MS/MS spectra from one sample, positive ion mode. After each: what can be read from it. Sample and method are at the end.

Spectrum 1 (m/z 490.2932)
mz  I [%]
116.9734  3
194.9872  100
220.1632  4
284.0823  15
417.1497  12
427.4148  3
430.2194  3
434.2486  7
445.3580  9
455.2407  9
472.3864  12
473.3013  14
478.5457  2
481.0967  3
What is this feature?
Ranked ion formulas (unconfirmed): C22H46NNaO7P+ (score 0.09, explains 28%). Retention time: 912 s.

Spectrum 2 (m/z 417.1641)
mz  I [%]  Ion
117.0113  55
147.0222  20  C5H8O3P+
147.1185  11  C11H15+
159.0224  2
159.0817  1
165.0331  21
174.1504  1
189.1651  1
210.9942  6  C5H9O5P2+
215.0854  3  C10H16O3P+
223.0545  2
229.0050  14  C5H11O6P2+ loss of C14H20
279.1152  1
305.0373  8  C11H15O6P2+ loss of C8H16
331.0890  4  C14H21O5P2+ loss of C5H10O
361.1005  23  C15H23O6P2+ loss of C4H8
387.1529  4  C18H29O5P2+ loss of CH2O
417.1634  100  C19H31O6P2+ precursor
Identity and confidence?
[M+H]+ of C19H30O6P2; a weak lead is CC(C)(C)c1ccc(OP2OCC3(COP(O)OC3)CO2)c(C(C)(C)C)c1 or something close to it. Retention time: 912 s.
Ranked candidates for C19H30O6P2 [M+H]+: 0.35 CC(C)(C)c1ccc(OP2OCC3(COP(O)OC3)CO2)c(C(C)(C)C)c1; 0.03 CC(C)(C)c1cccc(C(C)(C)C)c1OP1OCC2(COP(O)OC2)CO1 (in silico); 0.62 something else

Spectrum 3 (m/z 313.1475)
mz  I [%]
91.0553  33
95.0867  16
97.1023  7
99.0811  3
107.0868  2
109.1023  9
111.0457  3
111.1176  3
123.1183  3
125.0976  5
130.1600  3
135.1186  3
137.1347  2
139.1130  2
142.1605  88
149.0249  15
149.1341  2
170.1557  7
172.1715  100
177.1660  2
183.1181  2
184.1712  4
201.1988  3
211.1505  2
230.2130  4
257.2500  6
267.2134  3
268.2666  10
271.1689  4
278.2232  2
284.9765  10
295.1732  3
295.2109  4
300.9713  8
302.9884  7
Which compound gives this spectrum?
Tentative composition C19H21O4+. Retention time: 919 s.

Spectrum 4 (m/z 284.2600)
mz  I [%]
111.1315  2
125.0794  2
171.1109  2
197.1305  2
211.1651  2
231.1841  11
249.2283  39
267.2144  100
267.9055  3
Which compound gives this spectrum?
Composition C17H34NO2+; not identified further. A better scan would help confirm this. Much of the strong signal is not assigned to this ion. Retention time: 921 s.

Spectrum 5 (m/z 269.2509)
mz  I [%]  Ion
93.0711  8  C7H9+ loss of C10H24O2
95.0867  38  C7H11+ loss of C10H22O2
97.1023  24  C7H13+ loss of C10H20O2
99.0818  4
107.0868  21  C8H11+ loss of C9H22O2
109.1025  100  C8H13+ loss of C9H20O2
111.0821  3
111.1182  25  C8H15+ loss of C9H18O2
113.0973  3
121.1026  31  C9H13+ loss of C8H20O2
123.1182  84  C9H15+ loss of C8H18O2
125.0975  6  C8H13O+ loss of C9H20O
125.1340  4  C9H17+ loss of C8H16O2
127.1132  21  C8H15O+ loss of C9H18O
135.1183  28  C10H15+ loss of C7H18O2
137.1340  49  C10H17+ loss of C7H16O2
139.1133  3
141.1286  5  C9H17O+ loss of C8H16O
149.1341  35
151.1498  22  C11H19+ loss of C6H14O2
155.1450  7  C10H19O+ loss of C7H14O
157.1714  4
163.1500  28
165.1658  5  C12H21+ loss of C5H12O2
167.1447  3
171.0825  3
177.1659  15
191.1816  31  C14H23+ loss of C3H10O2
193.1970  8  C14H25+ loss of C3H8O2
213.1294  10
223.2091  4  C15H27O+ loss of C2H6O
227.1455  11
233.2289  14  C17H29+ loss of 2 H2O
251.2029  11
251.2386  3
269.2489  23  C17H33O2+ precursor
Annotation?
Ion C17H33O2+, likely [M+H]+ of C17H32O2; structure open. Retention time: 935 s.

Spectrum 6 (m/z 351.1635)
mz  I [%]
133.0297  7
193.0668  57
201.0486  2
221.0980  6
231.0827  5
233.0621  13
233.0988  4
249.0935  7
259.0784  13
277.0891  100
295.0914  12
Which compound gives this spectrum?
Ranked ion formulas (unconfirmed): C22H23O4+ (score 0.33, explains 78%). Retention time: 946 s.

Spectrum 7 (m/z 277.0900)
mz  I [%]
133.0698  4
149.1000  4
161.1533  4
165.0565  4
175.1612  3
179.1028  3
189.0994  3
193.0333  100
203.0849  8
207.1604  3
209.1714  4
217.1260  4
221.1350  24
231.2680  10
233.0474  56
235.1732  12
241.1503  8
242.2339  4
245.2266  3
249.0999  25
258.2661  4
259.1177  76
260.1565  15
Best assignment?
Tentative composition C18H13O3+. A better scan would help confirm this. Much of the strong signal is not assigned to this ion. Retention time: 947 s.

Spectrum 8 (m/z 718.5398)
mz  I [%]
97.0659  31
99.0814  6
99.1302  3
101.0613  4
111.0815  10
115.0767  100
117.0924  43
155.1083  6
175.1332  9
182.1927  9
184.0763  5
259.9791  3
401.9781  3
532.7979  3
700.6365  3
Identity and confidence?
Fragments with one fitting formula: 117.0924 C6H13O2+, 115.0767 C6H11O2+, 97.0659 C6H9O+. Retention time: 955 s.

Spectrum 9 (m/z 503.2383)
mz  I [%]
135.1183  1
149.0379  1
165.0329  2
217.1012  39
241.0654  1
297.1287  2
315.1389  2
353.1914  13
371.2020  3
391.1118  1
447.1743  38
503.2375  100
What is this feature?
Ranked ion formulas (unconfirmed): C24H41O7P2+ (score 0.24, explains 100%). Retention time: 958 s.

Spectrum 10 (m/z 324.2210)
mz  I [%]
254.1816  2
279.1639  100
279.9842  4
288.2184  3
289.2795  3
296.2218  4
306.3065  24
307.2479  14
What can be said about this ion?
Tentative composition C18H30NO4+. A better scan would help confirm this. Much of the strong signal is not assigned to this ion. Retention time: 960 s.

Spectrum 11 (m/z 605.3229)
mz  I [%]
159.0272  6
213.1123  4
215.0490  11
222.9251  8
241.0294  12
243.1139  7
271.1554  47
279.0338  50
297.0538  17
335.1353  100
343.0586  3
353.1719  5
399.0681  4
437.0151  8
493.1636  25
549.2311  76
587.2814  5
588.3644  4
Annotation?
Composition C33H51O6P2+; not identified further. A better scan would help confirm this. Retention time: 963 s.

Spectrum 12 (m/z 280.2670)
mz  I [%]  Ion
95.0867  19  C7H11+ loss of C11H23NO
97.1023  9  C7H13+ loss of C11H21NO
100.0769  6  C5H10NO+ loss of C13H24
107.0868  3  C8H11+ loss of C10H23NO
109.1025  15  C8H13+ loss of C10H21NO
111.0817  3  C7H11O+ loss of C11H23N
111.1182  4  C8H15+ loss of C10H19NO
114.0926  8  C6H12NO+ loss of C12H22
119.0869  4  C9H11+ loss of C9H23NO
121.1026  8  C9H13+ loss of C9H21NO
123.1182  12  C9H15+ loss of C9H19NO
128.1084  8  C7H14NO+ loss of C11H20
133.1027  7  C10H13+ loss of C8H21NO
135.1184  8  C10H15+ loss of C8H19NO
137.0976  3  C9H13O+ loss of C9H21N
137.1340  7  C10H17+ loss of C8H17NO
142.1242  6  C8H16NO+ loss of C10H18
147.1185  7  C11H15+ loss of C7H19NO
149.1342  8  C11H17+ loss of C7H17NO
151.1133  3  C10H15O+ loss of C8H19N
151.1498  6  C11H19+ loss of C7H15NO
156.1400  4  C9H18NO+ loss of C9H16
161.1344  7
163.1500  8  C12H19+ loss of C6H15NO
165.1656  7  C12H21+ loss of C6H13NO
170.1558  4  C10H20NO+ loss of C8H14
175.1500  6
179.1815  8  C13H23+ loss of C5H11NO
184.1716  6  C11H22NO+ loss of C7H12
189.1659  4
198.1872  3  C12H24NO+ loss of C6H10
219.2134  3  C16H27+ loss of C2H7NO
221.2289  6  C16H29+ loss of C2H5NO
245.2292  51  C18H29+ loss of H2O + NH3
263.2399  69  C18H31O+ loss of NH3
280.2668  100  C18H34NO+ precursor
Annotation?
Tentatively the lipid FA 18:2 amide (C18H33NO, [M+H]+). Retention time: 964 s.

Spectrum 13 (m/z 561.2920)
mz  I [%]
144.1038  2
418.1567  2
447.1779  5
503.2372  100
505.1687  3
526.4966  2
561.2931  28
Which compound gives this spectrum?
Ranked ion formulas (unconfirmed): C22H45N2O14+ (score 0.11, explains 48%). Retention time: 968 s.

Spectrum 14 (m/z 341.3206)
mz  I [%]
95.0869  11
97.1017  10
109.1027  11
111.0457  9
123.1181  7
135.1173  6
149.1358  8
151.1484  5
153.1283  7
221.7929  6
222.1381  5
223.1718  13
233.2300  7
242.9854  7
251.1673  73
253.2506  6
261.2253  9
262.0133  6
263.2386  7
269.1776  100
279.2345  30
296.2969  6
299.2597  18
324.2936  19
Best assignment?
Fragments with one fitting formula: 123.1181 C9H15+, 111.0457 C6H7O2+, 109.1027 C8H13+, 97.1017 C7H13+, 95.0869 C7H11+. Retention time: 970 s.

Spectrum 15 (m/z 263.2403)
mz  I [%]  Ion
91.0552  2  C7H7+ loss of C11H24O
93.0710  5  C7H9+ loss of C11H22O
95.0867  30  C7H11+ loss of C11H20O
97.0659  2  C6H9O+ loss of C12H22
97.1023  3  C7H13+ loss of C11H18O
99.0816  3  C6H11O+ loss of C12H20
105.0712  3  C8H9+ loss of C10H22O
107.0868  6  C8H11+ loss of C10H20O
109.1025  29  C8H13+ loss of C10H18O
111.0818  2  C7H11O+ loss of C11H20
113.0975  3  C7H13O+ loss of C11H18
119.0869  5  C9H11+ loss of C9H20O
121.1026  10  C9H13+ loss of C9H18O
123.0820  2  C8H11O+ loss of C10H20
123.1182  16  C9H15+ loss of C9H16O
127.1130  2  C8H15O+ loss of C10H16
133.1027  9  C10H13+ loss of C8H18O
135.1184  8  C10H15+ loss of C8H16O
137.0976  3  C9H13O+ loss of C9H18
137.1339  7  C10H17+ loss of C8H14O
147.1185  8  C11H15+ loss of C7H16O
149.1342  7  C11H17+ loss of C7H14O
151.1135  3  C10H15O+ loss of C8H16
151.1499  5  C11H19+ loss of C7H12O
161.1344  8  C12H17+ loss of C6H14O
163.1500  6  C12H19+ loss of C6H12O
165.1295  2  C11H17O+ loss of C7H14
165.1655  4  C12H21+ loss of C6H10O
175.1501  5  C13H19+ loss of C5H12O
177.1657  2  C13H21+ loss of C5H10O
179.1812  2  C13H23+ loss of C5H8O
189.1658  4  C14H21+ loss of C4H10O
203.1815  2  C15H23+ loss of C3H8O
217.1984  2  C16H25+ loss of C2H6O
245.2293  29  C18H29+ loss of H2O
263.2400  100  C18H31O+ precursor
Identity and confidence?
Composition C18H31O+; not identified further. Retention time: 986 s.

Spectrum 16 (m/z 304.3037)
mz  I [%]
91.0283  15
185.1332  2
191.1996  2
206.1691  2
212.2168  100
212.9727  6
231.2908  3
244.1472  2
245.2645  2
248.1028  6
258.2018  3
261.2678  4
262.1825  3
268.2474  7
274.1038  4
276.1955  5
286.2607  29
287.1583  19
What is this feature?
Tentative composition C21H38N+. A better scan would help confirm this. Retention time: 990 s.

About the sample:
Organism or sample type: Mus musculus
Mass spectrometer: LTQ Orbitrap Velos
Preparation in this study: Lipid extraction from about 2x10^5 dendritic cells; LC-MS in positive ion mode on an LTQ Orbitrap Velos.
Material: dendritic cells
Time: 24 h
Method: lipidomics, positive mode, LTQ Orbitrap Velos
Treatment: mock inoculum
Title: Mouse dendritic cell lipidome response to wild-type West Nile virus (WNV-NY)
